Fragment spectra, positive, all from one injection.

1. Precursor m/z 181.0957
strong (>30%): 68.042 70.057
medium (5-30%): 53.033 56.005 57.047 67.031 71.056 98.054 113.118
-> Tentative composition C9H13N2O2+. A better scan would help confirm this. Much of the strong signal is not assigned to this ion. Retention time: 0.6 min.

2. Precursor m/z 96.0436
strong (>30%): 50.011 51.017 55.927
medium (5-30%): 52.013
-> Tentative composition C5H6NO+. A better scan would help confirm this. Much of the strong signal is not assigned to this ion. Retention time: 0.5 min.

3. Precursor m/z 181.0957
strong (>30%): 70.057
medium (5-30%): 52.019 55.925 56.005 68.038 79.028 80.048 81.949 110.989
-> Tentative composition C9H13N2O2+. A better scan would help confirm this. Much of the strong signal is not assigned to this ion. Retention time: 0.6 min.

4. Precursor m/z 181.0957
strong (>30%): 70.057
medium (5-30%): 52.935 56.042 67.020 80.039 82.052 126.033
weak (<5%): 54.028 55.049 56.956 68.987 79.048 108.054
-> Tentative composition C9H13N2O2+. A better scan would help confirm this. Much of the strong signal is not assigned to this ion. Retention time: 0.6 min.

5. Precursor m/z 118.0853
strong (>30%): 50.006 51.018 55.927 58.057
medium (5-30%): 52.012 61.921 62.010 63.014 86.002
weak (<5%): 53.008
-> The ion is C5H12NO2+. A better scan would help confirm this. Much of the strong signal is not assigned to this ion. Retention time: 0.7 min.

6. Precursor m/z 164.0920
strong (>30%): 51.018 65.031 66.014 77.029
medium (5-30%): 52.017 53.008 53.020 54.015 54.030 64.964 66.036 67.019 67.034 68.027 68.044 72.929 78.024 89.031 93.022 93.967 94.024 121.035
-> The ion is C7H10N5+. A better scan would help confirm this. Much of the strong signal is not assigned to this ion. Retention time: 0.6 min.

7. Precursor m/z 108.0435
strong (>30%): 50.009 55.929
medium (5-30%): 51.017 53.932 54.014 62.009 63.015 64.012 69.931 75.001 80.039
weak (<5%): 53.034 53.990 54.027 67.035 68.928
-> Tentative composition C6H6NO+. A better scan would help confirm this. Much of the strong signal is not assigned to this ion. Retention time: 0.5 min.

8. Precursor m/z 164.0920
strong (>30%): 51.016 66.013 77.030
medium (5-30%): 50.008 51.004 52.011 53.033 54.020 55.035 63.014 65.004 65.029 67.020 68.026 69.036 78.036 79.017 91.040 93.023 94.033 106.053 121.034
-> The ion is C7H10N5+. A better scan would help confirm this. Much of the strong signal is not assigned to this ion. Retention time: 0.6 min.

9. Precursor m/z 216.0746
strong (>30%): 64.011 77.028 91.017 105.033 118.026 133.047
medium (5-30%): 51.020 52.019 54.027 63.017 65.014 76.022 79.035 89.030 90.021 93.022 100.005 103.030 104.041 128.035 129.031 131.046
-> Tentative composition C11H10N3O2+. A better scan would help confirm this. Much of the strong signal is not assigned to this ion. Retention time: 0.7 min.

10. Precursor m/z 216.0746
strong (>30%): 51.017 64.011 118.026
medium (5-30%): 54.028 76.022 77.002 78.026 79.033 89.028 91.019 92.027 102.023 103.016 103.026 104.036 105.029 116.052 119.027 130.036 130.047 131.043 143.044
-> Tentative composition C11H10N3O2+. A better scan would help confirm this. Much of the strong signal is not assigned to this ion. Retention time: 0.7 min.

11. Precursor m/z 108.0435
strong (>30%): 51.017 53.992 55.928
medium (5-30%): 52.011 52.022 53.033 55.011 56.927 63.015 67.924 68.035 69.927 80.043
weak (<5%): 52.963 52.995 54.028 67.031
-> The ion is C6H6NO+. A better scan would help confirm this. Much of the strong signal is not assigned to this ion. Retention time: 0.5 min.

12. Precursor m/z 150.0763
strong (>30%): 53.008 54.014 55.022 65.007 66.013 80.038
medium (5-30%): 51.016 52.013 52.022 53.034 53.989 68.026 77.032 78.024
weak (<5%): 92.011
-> C6H8N5+; most likely C6H7N5 as [M+H]+. No structure assigned. Much of the strong signal is not assigned to this ion. Retention time: 0.5 min.

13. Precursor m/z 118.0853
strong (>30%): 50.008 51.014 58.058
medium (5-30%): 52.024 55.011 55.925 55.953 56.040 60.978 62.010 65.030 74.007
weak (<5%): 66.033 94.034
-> The ion is C5H12NO2+. A better scan would help confirm this. Much of the strong signal is not assigned to this ion. Retention time: 0.7 min.

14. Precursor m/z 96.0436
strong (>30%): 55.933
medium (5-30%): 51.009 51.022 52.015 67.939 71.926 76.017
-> The ion is C5H6NO+. A better scan would help confirm this. Much of the strong signal is not assigned to this ion. Retention time: 0.5 min.

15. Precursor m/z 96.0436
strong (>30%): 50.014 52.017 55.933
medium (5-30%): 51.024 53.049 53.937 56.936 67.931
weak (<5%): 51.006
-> Tentative composition C5H6NO+. Much of the strong signal is not assigned to this ion. Retention time: 0.5 min.

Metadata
Organism: Antarctic bacteria
Acquired on: Agilent QTOF
Medium: IMA
Title: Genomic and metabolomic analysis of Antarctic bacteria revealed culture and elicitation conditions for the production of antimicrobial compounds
